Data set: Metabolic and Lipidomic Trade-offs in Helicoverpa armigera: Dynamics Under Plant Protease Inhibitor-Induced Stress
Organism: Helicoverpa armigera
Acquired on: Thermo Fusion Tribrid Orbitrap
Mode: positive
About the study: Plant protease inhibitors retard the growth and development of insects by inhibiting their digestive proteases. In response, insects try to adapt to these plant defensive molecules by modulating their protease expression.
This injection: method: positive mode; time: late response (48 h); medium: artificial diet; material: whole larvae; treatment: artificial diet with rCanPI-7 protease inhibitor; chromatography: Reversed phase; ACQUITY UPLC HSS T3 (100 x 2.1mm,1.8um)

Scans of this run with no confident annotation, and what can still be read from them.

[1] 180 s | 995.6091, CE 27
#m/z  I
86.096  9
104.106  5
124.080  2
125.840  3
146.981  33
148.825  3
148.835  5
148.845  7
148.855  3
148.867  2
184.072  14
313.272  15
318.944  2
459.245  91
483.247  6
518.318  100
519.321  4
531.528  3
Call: Small ions: 104.106 C5H14NO+, 86.096 C5H12N+. No formula scored well. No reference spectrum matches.

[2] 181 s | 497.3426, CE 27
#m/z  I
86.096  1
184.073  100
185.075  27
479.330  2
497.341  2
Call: Composition C24H51NO7P+; not identified further. What was isolated is the M+1 isotope of that ion.

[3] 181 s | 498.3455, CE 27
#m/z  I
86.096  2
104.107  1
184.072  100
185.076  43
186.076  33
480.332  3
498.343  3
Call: Ion formula probably C24H51NO7P+. What was isolated is the M+2 isotope of that ion.

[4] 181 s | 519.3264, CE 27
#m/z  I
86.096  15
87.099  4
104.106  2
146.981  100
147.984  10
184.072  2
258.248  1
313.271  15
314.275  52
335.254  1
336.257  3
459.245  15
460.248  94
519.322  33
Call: Composition C24H50NNaO7P+; not identified further. What was isolated is the M+1 isotope of that ion.

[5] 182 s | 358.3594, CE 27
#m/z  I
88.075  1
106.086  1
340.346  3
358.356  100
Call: Ion formula probably C22H46NO2+. What was isolated is the M+2 isotope of that ion.

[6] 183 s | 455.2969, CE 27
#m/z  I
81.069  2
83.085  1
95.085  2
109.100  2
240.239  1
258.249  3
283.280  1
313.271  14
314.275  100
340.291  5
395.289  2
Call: Composition C21H45NO7P+; not identified further. What was isolated is the M+1 isotope of that ion.

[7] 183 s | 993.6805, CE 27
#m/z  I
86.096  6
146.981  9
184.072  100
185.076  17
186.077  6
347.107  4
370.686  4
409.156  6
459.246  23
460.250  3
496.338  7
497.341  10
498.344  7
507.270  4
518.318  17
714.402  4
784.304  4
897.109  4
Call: Ion formula probably C48H101N2O14P2+. What was isolated is the M+2 isotope of that ion.

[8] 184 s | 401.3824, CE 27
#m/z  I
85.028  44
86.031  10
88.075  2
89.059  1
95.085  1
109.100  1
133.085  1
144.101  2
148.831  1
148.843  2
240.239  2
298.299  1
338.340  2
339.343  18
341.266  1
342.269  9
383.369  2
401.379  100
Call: Ion formula probably C24H50NO3+. What was isolated is the M+1 isotope of that ion.

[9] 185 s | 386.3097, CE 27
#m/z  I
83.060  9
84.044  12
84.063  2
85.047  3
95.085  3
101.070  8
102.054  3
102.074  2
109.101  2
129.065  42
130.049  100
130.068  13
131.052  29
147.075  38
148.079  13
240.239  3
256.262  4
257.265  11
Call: [M+H]+ of C21H40N2O4; probably Gln-C16:0, CCCCCCCCCCCCCCCC(=O)NC(CCC(N)=O)C(=O)O or a near isomer. Class: Carboxylic acids and derivatives. What was isolated is the M+1 isotope of that ion.

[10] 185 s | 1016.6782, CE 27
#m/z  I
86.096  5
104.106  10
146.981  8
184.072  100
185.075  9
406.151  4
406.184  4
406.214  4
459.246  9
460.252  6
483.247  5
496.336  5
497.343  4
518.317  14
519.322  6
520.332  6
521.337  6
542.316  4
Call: Small ions: 104.106 C5H14NO+, 86.096 C5H12N+. No formula scored well. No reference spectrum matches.

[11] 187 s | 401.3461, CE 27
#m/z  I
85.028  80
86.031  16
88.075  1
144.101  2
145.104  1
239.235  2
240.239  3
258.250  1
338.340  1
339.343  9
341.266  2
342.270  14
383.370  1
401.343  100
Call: Composition C23H46NO4+; not identified further. Class: Fatty Acyls. What was isolated is the M+1 isotope of that ion.

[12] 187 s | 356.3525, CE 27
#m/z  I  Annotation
88.075  1  C4H10NO+
106.086  2  C4H12NO2+
338.340  4  C22H44NO+ (loss of H2O)
356.350  100  C22H46NO2+ precursor
Call: Tentatively n-oleyldiethanolamine, CCCCCCCCC=CCCCCCCCCN(CCO)CCO or a related isomer (C22H45NO2, [M+H]+).
Chance of each structure: 57% n-oleyldiethanolamine, CCCCCCCCC=CCCCCCCCCN(CCO)CCO as [M+H]+ | 8% 16-cyclohexylhexadecanoic acid, O=C(O)CCCCCCCCCCCCCCCC1CCCCC1 as [M+NH4]+ | 35% other

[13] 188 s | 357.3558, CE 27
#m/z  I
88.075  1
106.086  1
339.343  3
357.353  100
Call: Composition C22H46NO2+; not identified further. What was isolated is the M+1 isotope of that ion.

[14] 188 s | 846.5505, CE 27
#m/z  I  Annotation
86.096  4
104.106  1
124.999  2
184.072  100  C5H15NO4P+
459.245  1
518.319  1
Call: Tentatively CCC=CCC(O)C=CC1OC(O)CC(O)C1CC=CCCCC(=O)OC(COC(=O)CCCCCCCCCCCCCCC)COP(=O)([O-])OCC[N+](C)(C)C or a related isomer (C44H80NO12P, [M+H]+).

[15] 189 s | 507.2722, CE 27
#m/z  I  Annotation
104.897  1
190.850  1
273.108  1  C14H18NaO4+
359.180  8  C19H28NaO5+
377.175  1
378.178  1  C22H27NaO4+•
433.239  1
434.239  1
507.268  100  C29H40NaO6+ precursor
Call: [M+Na]+ of C29H40O6; best candidate, uncertain: CCCc1ccc(C2OC(C(O)CO)C3OC(c4ccc(CCC)cc4)OC(CCC)C3O2)cc1.
Chance of each structure for C29H40O6 [M+Na]+: 69% CCCc1ccc(C2OC(C(O)CO)C3OC(c4ccc(CCC)cc4)OC(CCC)C3O2)cc1 | 31% other
